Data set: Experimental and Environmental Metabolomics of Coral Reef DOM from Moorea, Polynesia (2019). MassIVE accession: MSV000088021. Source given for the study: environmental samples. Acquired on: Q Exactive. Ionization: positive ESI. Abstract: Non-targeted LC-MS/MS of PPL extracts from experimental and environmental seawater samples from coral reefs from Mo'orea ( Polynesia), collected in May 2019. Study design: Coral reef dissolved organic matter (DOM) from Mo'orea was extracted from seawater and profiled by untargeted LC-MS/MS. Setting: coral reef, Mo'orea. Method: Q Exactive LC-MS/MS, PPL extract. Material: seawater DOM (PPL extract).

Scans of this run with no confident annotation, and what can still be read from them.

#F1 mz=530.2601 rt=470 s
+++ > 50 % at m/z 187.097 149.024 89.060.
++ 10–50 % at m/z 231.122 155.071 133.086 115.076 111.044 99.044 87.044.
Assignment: C25H40NO11+; most likely C25H36O11 as [M+NH4]+. No structure assigned. (p = 0.82).
Fragment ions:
  m/z 231.122 C11H19O5+
  m/z 187.097 C9H15O4+
  m/z 155.071 C8H11O3+
  m/z 149.024 C8H5O3+
  m/z 133.086 C6H13O3+
  m/z 115.076 C6H11O2+
  m/z 111.044 C6H7O2+
  m/z 99.044 C5H7O2+
  m/z 89.060 C4H9O2+
  m/z 87.044 C4H7O2+

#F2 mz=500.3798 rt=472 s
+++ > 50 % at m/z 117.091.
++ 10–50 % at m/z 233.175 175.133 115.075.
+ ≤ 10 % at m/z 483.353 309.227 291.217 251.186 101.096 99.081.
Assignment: Likely PPG (8), CC(O)COC(C)COC(C)COC(C)COC(C)COC(C)COC(C)COC(C)CO (C24H50O9, [M+NH4]+). (p = 0.77).
Fragment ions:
  m/z 483.353 C24H51O9+
  m/z 233.175 C12H25O4+
  m/z 175.133 C9H19O3+
  m/z 117.091 C6H13O2+
  m/z 115.075 C6H11O2+
  m/z 99.081 C6H11O+
Ranked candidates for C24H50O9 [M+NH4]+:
  PPG (8), CC(O)COC(C)COC(C)COC(C)COC(C)COC(C)COC(C)COC(C)CO (0.77)
  OCCCOCCCOCCCOCCCOCCCOCCCOCCCOCCCO (0.05)
  CC(O)COC(C)COC(C)COC(C)COCC(C)OCC(C)OCC(C)OCC(C)O (0.04)
  other (0.14)

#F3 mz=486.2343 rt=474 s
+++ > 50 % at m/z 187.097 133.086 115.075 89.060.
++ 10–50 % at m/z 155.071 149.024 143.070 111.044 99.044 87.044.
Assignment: Ion formula probably C23H36NO10+. (p = 0.75).
Fragment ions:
  m/z 187.097 C9H15O4+
  m/z 155.071 C8H11O3+
  m/z 149.024 C8H5O3+
  m/z 143.070 C7H11O3+
  m/z 133.086 C6H13O3+
  m/z 115.075 C6H11O2+
  m/z 111.044 C6H7O2+
  m/z 99.044 C5H7O2+
  m/z 89.060 C4H9O2+
  m/z 87.044 C4H7O2+

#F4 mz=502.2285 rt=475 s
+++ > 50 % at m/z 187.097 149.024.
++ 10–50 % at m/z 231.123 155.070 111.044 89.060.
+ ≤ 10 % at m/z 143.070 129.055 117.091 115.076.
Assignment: C23H36NO11+; most likely C23H32O11 as [M+NH4]+. No structure assigned. (p = 0.88).
Fragment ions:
  m/z 231.123 C11H19O5+
  m/z 187.097 C9H15O4+
  m/z 155.070 C8H11O3+
  m/z 149.024 C8H5O3+
  m/z 143.070 C7H11O3+
  m/z 129.055 C6H9O3+
  m/z 117.091 C6H13O2+
  m/z 115.076 C6H11O2+
  m/z 111.044 C6H7O2+
  m/z 89.060 C4H9O2+

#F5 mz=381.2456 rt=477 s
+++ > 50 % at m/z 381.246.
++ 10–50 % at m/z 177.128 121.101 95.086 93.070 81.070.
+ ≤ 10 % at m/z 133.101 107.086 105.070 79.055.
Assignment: By mass alone: 133.101 C10H13+, 121.101 C9H13+, 107.086 C8H11+, 105.070 C8H9+, 95.086 C7H11+, 93.070 C7H9+, 81.070 C6H9+, 79.055 C6H7+. Tentative formulas, best first: C22H37O3S+, score 0.40. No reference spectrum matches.

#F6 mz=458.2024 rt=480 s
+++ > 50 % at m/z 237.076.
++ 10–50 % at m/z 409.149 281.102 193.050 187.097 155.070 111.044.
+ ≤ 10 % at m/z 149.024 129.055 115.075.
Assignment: C21H32NO10+; most likely C21H28O10 as [M+NH4]+. No structure assigned. (p = 0.87).
Fragment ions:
  m/z 409.149 C20H25O9+
  m/z 281.102 C14H17O6+
  m/z 237.076 C12H13O5+
  m/z 193.050 C10H9O4+
  m/z 187.097 C9H15O4+
  m/z 155.070 C8H11O3+
  m/z 149.024 C8H5O3+
  m/z 129.055 C6H9O3+
  m/z 115.075 C6H11O2+
  m/z 111.044 C6H7O2+

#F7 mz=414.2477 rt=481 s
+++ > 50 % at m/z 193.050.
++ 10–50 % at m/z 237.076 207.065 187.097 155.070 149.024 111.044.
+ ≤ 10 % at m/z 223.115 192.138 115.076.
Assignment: Ion formula probably C21H36NO7+. A better scan would help confirm this. (p = 0.65).
Fragment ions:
  m/z 207.065 C11H11O4+
  m/z 193.050 C10H9O4+
  m/z 192.138 C12H18NO+
  m/z 187.097 C9H15O4+
  m/z 155.070 C8H11O3+
  m/z 149.024 C8H5O3+
  m/z 115.076 C6H11O2+
  m/z 111.044 C6H7O2+

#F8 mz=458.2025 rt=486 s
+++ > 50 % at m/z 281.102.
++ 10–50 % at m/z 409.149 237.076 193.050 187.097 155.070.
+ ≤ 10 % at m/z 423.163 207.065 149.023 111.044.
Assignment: C21H32NO10+; most likely C21H28O10 as [M+NH4]+. No structure assigned. (p = 0.87).
Fragment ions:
  m/z 409.149 C20H25O9+
  m/z 281.102 C14H17O6+
  m/z 237.076 C12H13O5+
  m/z 207.065 C11H11O4+
  m/z 193.050 C10H9O4+
  m/z 187.097 C9H15O4+
  m/z 155.070 C8H11O3+
  m/z 149.023 C8H5O3+
  m/z 111.044 C6H7O2+

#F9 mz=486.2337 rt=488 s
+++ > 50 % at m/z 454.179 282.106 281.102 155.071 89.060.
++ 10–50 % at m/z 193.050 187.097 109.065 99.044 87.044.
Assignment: Ion formula probably C23H36NO10+. (p = 0.53).
Fragment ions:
  m/z 281.102 C14H17O6+
  m/z 193.050 C10H9O4+
  m/z 187.097 C9H15O4+
  m/z 155.071 C8H11O3+
  m/z 109.065 C7H9O+
  m/z 99.044 C5H7O2+
  m/z 89.060 C4H9O2+
  m/z 87.044 C4H7O2+

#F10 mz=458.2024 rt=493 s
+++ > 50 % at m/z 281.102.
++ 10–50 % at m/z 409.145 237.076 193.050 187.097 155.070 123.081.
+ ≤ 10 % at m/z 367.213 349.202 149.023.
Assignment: C21H32NO10+; most likely C21H28O10 as [M+NH4]+. No structure assigned. (p = 0.89).
Fragment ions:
  m/z 367.213 C20H31O6+
  m/z 349.202 C20H29O5+
  m/z 281.102 C14H17O6+
  m/z 237.076 C12H13O5+
  m/z 193.050 C10H9O4+
  m/z 187.097 C9H15O4+
  m/z 155.070 C8H11O3+
  m/z 149.023 C8H5O3+
  m/z 123.081 C8H11O+

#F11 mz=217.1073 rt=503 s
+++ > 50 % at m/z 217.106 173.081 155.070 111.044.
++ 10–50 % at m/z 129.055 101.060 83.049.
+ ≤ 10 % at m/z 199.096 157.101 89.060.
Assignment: Tentatively Lactone G (AA-DEG), O=C1CCCCC(=O)OCCOCCO1 or a related isomer (C10H16O5, [M+H]+). (p = 0.61).
Fragment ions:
  m/z 217.106 C10H17O5+ (precursor)
  m/z 199.096 C10H15O4+
  m/z 173.081 C8H13O4+
  m/z 155.070 C8H11O3+
  m/z 129.055 C6H9O3+
  m/z 111.044 C6H7O2+
  m/z 101.060 C5H9O2+
  m/z 89.060 C4H9O2+
  m/z 83.049 C5H7O+
Ranked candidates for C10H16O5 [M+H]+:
  Lactone G (AA-DEG), O=C1CCCCC(=O)OCCOCCO1 (0.43)
  other (0.57)

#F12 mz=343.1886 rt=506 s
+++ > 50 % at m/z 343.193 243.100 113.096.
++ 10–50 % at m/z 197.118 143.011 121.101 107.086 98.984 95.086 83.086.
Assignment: Tentative formulas, best first: C14H32O7P+, score 0.62; C19H28NaO4+, score 0.23. Top candidate: [M+H]+ of C14H31O7P. Assuming C14H32O7P+: fragments: 243.100 C8H20O6P+, 197.118 C11H17O3+, 143.011 C2H8O5P+, 121.101 C9H13+, 113.096 C7H13O+, 107.086 C8H11+, 98.984 H4O4P+, 95.086 C7H11+, 83.086 C6H11+. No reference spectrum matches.

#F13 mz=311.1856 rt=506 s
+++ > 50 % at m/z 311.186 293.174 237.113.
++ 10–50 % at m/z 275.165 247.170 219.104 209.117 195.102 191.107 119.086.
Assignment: The ion is C17H27O5+. (p = 0.98).
Fragment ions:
  m/z 311.186 C17H27O5+ (precursor)
  m/z 275.165 C17H23O3+
  m/z 247.170 C16H23O2+
  m/z 237.113 C13H17O4+
  m/z 209.117 C12H17O3+
  m/z 195.102 C11H15O3+
  m/z 191.107 C12H15O2+
  m/z 119.086 C9H11+

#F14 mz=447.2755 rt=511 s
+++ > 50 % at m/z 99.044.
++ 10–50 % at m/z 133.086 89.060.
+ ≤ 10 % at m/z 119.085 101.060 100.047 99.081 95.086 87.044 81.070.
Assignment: By mass alone: 133.086 C6H13O3+, 99.044 C5H7O2+, 89.060 C4H9O2+. Tentative formulas, best first: C26H39O6+, score 0.48. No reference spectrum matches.

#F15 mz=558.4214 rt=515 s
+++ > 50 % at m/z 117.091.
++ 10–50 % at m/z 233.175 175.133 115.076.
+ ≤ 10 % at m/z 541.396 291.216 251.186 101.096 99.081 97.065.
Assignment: [M+NH4]+ of C27H56O10; best candidate, uncertain: PPG (9), CC(O)COC(C)COC(C)COC(C)COC(C)COC(C)COC(C)COC(C)COC(C)CO. (p = 0.67).
Fragment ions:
  m/z 233.175 C12H25O4+
  m/z 175.133 C9H19O3+
  m/z 117.091 C6H13O2+
  m/z 115.076 C6H11O2+
  m/z 99.081 C6H11O+
Ranked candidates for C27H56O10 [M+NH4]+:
  PPG (9), CC(O)COC(C)COC(C)COC(C)COC(C)COC(C)COC(C)COC(C)COC(C)CO (0.67)
  other (0.33)

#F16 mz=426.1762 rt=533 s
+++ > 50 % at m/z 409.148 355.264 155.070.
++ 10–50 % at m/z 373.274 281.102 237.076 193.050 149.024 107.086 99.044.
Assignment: C20H28NO9+; most likely C20H24O9 as [M+NH4]+. No structure assigned.

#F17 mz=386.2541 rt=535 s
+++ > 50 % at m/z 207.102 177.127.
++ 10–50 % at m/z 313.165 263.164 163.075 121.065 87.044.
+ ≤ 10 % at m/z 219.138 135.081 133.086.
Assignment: Likely Cc1cc(CCC(=O)OCCOCCOCCO)cc(C(C)(C)C)c1O (C20H32O6, [M+NH4]+). Class: Benzene and substituted derivatives. (p = 0.80).
Fragment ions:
  m/z 313.165 C16H25O6+ (*c1cc(CCC(=O)OCCOCCOCCO)cc(C)c1O)
  m/z 207.102 C12H15O3+
  m/z 177.127 C12H17O+ (*Cc1cc(C)c(O)c(C(C)(C)C)c1)
  m/z 163.075 C10H11O2+
  m/z 121.065 C8H9O+
  m/z 87.044 C4H7O2+
Ranked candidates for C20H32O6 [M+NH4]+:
  Cc1cc(CCC(=O)OCCOCCOCCO)cc(C(C)(C)C)c1O (0.80)
  other (0.20)

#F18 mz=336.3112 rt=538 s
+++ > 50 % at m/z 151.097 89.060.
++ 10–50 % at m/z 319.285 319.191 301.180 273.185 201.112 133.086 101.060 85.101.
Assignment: [M+NH4]+ of C18H38O4; probably Triethylene Glycol Monododecyl Ether, CCCCCCCCCCCCOCCOCCOCCO or a near isomer. (p = 0.74).
Fragment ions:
  m/z 319.285 C18H39O4+
  m/z 151.097 C6H15O4+
  m/z 101.060 C5H9O2+
  m/z 85.101 C6H13+
Ranked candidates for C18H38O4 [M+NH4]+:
  Triethylene Glycol Monododecyl Ether, CCCCCCCCCCCCOCCOCCOCCO (0.43)
  other (0.57)

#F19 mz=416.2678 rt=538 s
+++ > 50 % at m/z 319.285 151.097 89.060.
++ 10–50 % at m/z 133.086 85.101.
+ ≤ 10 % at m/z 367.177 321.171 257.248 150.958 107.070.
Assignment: Tentatively 2-[2-(2-dodecoxyethoxy)ethoxy]ethyl hydrogen sulfate, CCCCCCCCCCCCOCCOCCOCCOS(=O)(=O)O or a related isomer (C18H38O7S, [M+NH4]+). (p = 0.52).
Fragment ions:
  m/z 319.285 C18H39O4+
  m/z 257.248 C16H33O2+
  m/z 151.097 C6H15O4+
  m/z 133.086 C6H13O3+
  m/z 107.070 C4H11O3+
  m/z 89.060 C4H9O2+
  m/z 85.101 C6H13+
Ranked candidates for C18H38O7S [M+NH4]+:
  2-[2-(2-dodecoxyethoxy)ethoxy]ethyl hydrogen sulfate, CCCCCCCCCCCCOCCOCCOCCOS(=O)(=O)O (0.47)
  other (0.53)

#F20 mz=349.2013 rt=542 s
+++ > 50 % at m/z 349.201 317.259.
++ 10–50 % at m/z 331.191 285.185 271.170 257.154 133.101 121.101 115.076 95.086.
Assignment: C20H29O5+; most likely C20H28O5 as [M+H]+. No structure assigned. (p = 0.92).
Fragment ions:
  m/z 349.201 C20H29O5+ (precursor)
  m/z 331.191 C20H27O4+
  m/z 285.185 C19H25O2+
  m/z 271.170 C18H23O2+
  m/z 257.154 C17H21O2+
  m/z 133.101 C10H13+
  m/z 121.101 C9H13+
  m/z 115.076 C6H11O2+
  m/z 95.086 C7H11+

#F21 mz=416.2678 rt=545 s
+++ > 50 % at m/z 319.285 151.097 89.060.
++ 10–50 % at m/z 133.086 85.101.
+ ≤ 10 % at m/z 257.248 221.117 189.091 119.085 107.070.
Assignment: Tentatively 2-[2-(2-dodecoxyethoxy)ethoxy]ethyl hydrogen sulfate, CCCCCCCCCCCCOCCOCCOCCOS(=O)(=O)O or a related isomer (C18H38O7S, [M+NH4]+). (p = 0.52).
Fragment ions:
  m/z 319.285 C18H39O4+
  m/z 257.248 C16H33O2+
  m/z 151.097 C6H15O4+
  m/z 133.086 C6H13O3+
  m/z 107.070 C4H11O3+
  m/z 89.060 C4H9O2+
  m/z 85.101 C6H13+
Ranked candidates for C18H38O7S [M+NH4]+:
  2-[2-(2-dodecoxyethoxy)ethoxy]ethyl hydrogen sulfate, CCCCCCCCCCCCOCCOCCOCCOS(=O)(=O)O (0.47)
  other (0.53)

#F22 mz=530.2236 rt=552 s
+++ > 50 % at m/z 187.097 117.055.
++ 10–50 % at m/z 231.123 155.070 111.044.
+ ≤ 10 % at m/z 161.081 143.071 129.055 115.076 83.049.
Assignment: Ion formula probably C24H36NO12+. This spectrum alone may not be enough to confirm it. (p = 0.66).
Fragment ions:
  m/z 231.123 C11H19O5+
  m/z 187.097 C9H15O4+
  m/z 155.070 C8H11O3+
  m/z 143.071 C7H11O3+
  m/z 117.055 C5H9O3+
  m/z 111.044 C6H7O2+

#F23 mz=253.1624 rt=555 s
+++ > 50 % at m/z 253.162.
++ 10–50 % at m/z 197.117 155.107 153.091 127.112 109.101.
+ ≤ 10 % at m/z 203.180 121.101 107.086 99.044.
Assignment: By mass alone: 127.112 C8H15O+, 121.101 C9H13+, 109.101 C8H13+, 107.086 C8H11+. No formula scored well. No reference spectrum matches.

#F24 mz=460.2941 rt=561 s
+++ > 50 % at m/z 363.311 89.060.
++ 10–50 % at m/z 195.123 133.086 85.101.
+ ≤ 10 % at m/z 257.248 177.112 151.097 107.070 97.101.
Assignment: [M+NH4]+ of C20H42O8S; probably CCCCCCCCCCCCOCCOCCOCCOCCOS(=O)(=O)O or a near isomer. (p = 0.75).
Fragment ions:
  m/z 363.311 C20H43O5+
  m/z 257.248 C16H33O2+
  m/z 195.123 C8H19O5+
  m/z 177.112 C8H17O4+
  m/z 151.097 C6H15O4+
  m/z 133.086 C6H13O3+
  m/z 107.070 C4H11O3+
  m/z 89.060 C4H9O2+
  m/z 85.101 C6H13+
Ranked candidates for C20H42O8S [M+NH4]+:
  CCCCCCCCCCCCOCCOCCOCCOCCOS(=O)(=O)O (0.75)
  other (0.25)

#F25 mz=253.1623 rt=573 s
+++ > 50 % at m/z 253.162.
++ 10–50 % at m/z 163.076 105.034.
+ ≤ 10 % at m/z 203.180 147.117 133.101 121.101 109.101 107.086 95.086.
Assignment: By mass alone: 147.117 C11H15+, 133.101 C10H13+, 121.101 C9H13+, 109.101 C8H13+, 107.086 C8H11+, 95.086 C7H11+. No formula scored well. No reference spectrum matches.

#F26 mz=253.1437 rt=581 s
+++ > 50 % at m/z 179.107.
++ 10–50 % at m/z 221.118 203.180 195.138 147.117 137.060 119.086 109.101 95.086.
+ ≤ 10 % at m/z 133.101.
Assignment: C14H21O4+; most likely C14H20O4 as [M+H]+. No structure assigned. (p = 0.84).
Fragment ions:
  m/z 221.118 C13H17O3+
  m/z 195.138 C12H19O2+
  m/z 179.107 C11H15O2+
  m/z 147.117 C11H15+
  m/z 137.060 C8H9O2+
  m/z 133.101 C10H13+
  m/z 119.086 C9H11+
  m/z 109.101 C8H13+
  m/z 95.086 C7H11+

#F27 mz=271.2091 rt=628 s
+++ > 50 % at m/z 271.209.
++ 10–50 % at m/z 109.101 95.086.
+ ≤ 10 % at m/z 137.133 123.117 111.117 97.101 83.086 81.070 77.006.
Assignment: C16H31OS+; most likely C16H30OS as [M+H]+. No structure assigned. (p = 0.88).
Fragment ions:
  m/z 271.209 C16H31OS+ (precursor)
  m/z 137.133 C10H17+
  m/z 123.117 C9H15+
  m/z 111.117 C8H15+
  m/z 109.101 C8H13+
  m/z 97.101 C7H13+
  m/z 95.086 C7H11+
  m/z 83.086 C6H11+
  m/z 81.070 C6H9+
  m/z 77.006 C2H5OS+

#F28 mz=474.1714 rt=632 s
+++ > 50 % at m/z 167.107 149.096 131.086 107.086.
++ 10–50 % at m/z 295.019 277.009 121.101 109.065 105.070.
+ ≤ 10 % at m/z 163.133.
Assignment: By mass alone: 163.133 C8H19O3+, 149.096 C10H13O+, 131.086 C10H11+, 121.101 C9H13+, 109.065 C7H9O+, 107.086 C8H11+, 105.070 C8H9+. No formula scored well. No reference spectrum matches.

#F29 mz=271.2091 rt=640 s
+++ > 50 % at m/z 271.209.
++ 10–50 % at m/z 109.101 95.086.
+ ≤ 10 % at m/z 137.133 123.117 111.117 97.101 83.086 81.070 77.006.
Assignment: C16H31OS+; most likely C16H30OS as [M+H]+. No structure assigned. (p = 0.88).
Fragment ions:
  m/z 271.209 C16H31OS+ (precursor)
  m/z 137.133 C10H17+
  m/z 123.117 C9H15+
  m/z 111.117 C8H15+
  m/z 109.101 C8H13+
  m/z 97.101 C7H13+
  m/z 95.086 C7H11+
  m/z 83.086 C6H11+
  m/z 81.070 C6H9+
  m/z 77.006 C2H5OS+

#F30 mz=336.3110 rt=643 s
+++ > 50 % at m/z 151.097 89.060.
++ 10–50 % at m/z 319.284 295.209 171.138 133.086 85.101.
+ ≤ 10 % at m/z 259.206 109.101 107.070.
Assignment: [M+NH4]+ of C18H38O4; probably Triethylene Glycol Monododecyl Ether, CCCCCCCCCCCCOCCOCCOCCO or a near isomer. (p = 0.70).
Fragment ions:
  m/z 319.284 C18H39O4+
  m/z 171.138 C10H19O2+
  m/z 151.097 C6H15O4+
  m/z 109.101 C8H13+
  m/z 107.070 C4H11O3+
  m/z 85.101 C6H13+
Ranked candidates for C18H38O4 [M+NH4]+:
  Triethylene Glycol Monododecyl Ether, CCCCCCCCCCCCOCCOCCOCCO (0.70)
  2-[2-[2-(10-methylundecoxy)ethoxy]ethoxy]ethanol, CC(C)CCCCCCCCCOCCOCCOCCO (0.06)
  2-[2-[2-(3-methylundecoxy)ethoxy]ethoxy]ethanol, CCCCCCCCC(C)CCOCCOCCOCCO (0.05)
  2-[2-[2-(9-methylundecoxy)ethoxy]ethoxy]ethanol, CCC(C)CCCCCCCCOCCOCCOCCO (0.04)
  2-[2-[2-(5-methylundecoxy)ethoxy]ethoxy]ethanol, CCCCCCC(C)CCCCOCCOCCOCCO (0.03)
  other (0.12)
